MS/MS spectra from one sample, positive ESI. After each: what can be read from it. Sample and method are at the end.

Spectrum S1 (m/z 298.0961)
84.081 : 8 = C5H10N+
114.065 : 12 = C4H8N3O+ loss of C7H8N2O2S
136.060 : 100 = C5H6N5+ loss of C6H10O3S
137.060 : 11
147.042 : 5
175.037 : 14
237.097 : 5 = C10H13N4O3+ loss of CH3NS
What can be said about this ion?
Likely 5'-methylthioadenosine, CSCC1OC(n2cnc3c(N)ncnc32)C(O)C1O or a close isomer (C11H15N5O3S, [M+H]+). Elutes at 1.1 min.
Chance of each structure for C11H15N5O3S [M+H]+: 5'-methylthioadenosine, CSCC1OC(n2cnc3c(N)ncnc32)C(O)C1O 0.37 | other 0.63

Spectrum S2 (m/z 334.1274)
134.058 : 24 = C8H8NO+
152.069 : 59 = C8H10NO2+ loss of C9H10O4
162.054 : 67 = C9H8NO2+ loss of C8H12O4
163.058 : 13
192.066 : 17
202.017 : 26
206.011 : 10
238.038 : 15
246.005 : 42
264.017 : 57
282.026 : 22
298.106 : 19 = C17H16NO4+ loss of 2 H2O
316.118 : 100 = C17H18NO5+ loss of H2O
334.125 : 12 = precursor
Which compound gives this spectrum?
Tentative composition C17H20NO6+. Elutes at 1.5 min.

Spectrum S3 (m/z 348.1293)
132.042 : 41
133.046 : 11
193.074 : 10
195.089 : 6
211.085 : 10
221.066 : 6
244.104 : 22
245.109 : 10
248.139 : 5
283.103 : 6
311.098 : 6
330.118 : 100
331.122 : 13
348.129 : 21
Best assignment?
Mass differences fit H2O to 330.118. No formula scored well. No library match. Elutes at 2.4 min.

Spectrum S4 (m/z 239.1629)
95.084 : 7 = C7H11+ loss of C7H12O3
107.085 : 13 = C8H11+ loss of C6H12O3
109.100 : 8 = C8H13+ loss of C6H10O3
110.070 : 11
119.083 : 16 = C9H11+ loss of C5H12O3
123.079 : 13 = C8H11O+ loss of C6H12O2
130.063 : 7
133.099 : 9 = C10H13+ loss of C4H10O3
135.077 : 19
137.097 : 10
171.090 : 14
175.149 : 7
179.105 : 100 = C11H15O2+ loss of C3H8O
180.113 : 10
What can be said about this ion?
Tentative composition C14H23O3+. Elutes at 3.2 min.
Chance of each structure for C14H22O3 [M+H]+: CCCOC1(C)CC2OCC3=CCCCC32O1 0.13 | other 0.87

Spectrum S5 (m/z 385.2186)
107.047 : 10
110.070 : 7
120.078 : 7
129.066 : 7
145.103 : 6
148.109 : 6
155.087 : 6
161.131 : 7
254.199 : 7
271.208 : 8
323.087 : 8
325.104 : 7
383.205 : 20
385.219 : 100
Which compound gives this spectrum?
By mass alone: 161.131 C12H17+. No formula scored well. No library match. Elutes at 3.4 min.

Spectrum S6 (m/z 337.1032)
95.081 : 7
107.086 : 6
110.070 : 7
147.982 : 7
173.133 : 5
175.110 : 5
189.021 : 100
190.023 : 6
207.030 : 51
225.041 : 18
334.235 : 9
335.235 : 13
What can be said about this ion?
Composition C18H18NaO5+; not identified further. This ion alone may not settle the call. Some main peaks are unassigned, so the spectrum may be mixed. Elutes at 3.8 min.

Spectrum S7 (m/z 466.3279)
83.058 : 7 = C4H7N2+
110.069 : 46 = C5H8N3+
112.084 : 7 = C5H10N3+
140.066 : 8
156.075 : 41 = C6H10N3O2+
189.125 : 5 = C13H17O+
420.322 : 31 = C24H42N3O3+ loss of CH2O2
421.320 : 15
422.333 : 8 = C24H44N3O3+ loss of CO2
429.262 : 5
448.247 : 5
449.334 : 6
464.345 : 6
466.326 : 100 = precursor
Identity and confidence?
Likely formula C25H43N3O5 ([M+H]+, ion C25H44N3O5+). Likely class: Carboxylic acids and derivatives. A better scan would help confirm this. Elutes at 4.7 min.
Chance of each structure for C25H43N3O5 [M+H]+: O=C(O)CCCCCCCCCCCCCCCCCC(=O)NC(Cc1cnc[nH]1)C(=O)O (in silico) 0.16 | other 0.84

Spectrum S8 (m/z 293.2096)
79.054 : 8 = C6H7+
91.052 : 6 = C7H7+
119.085 : 6 = C9H11+ loss of C9H18O3
135.079 : 5 = C9H11O+ loss of C9H18O2
145.099 : 6 = C11H13+ loss of C7H16O3
151.110 : 13 = C10H15O+ loss of C8H14O2
293.210 : 100 = precursor
Identity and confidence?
Tentative composition C18H29O3+. Elutes at 6.1 min.
Chance of each structure for C18H28O3 [M+H]+: Mueggelone, CCC=CCC1OC1C=CC1CCCCCCCC(=O)O1 0.22 | other 0.78

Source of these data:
Organism or sample type: Mus musculus
Mass spectrometer: maXis
Extract: 50% methanol
Sex: female
Method: C18 reverse phase, positive ESI, Bruker maXis Impact
Time: day 10
Health: healthy
Treatment: Salmonella infection
Material: feces
Study: SEED - Mouse Fecal Samples
Keywords: mouse, fecal, CMI, SEED
MassIVE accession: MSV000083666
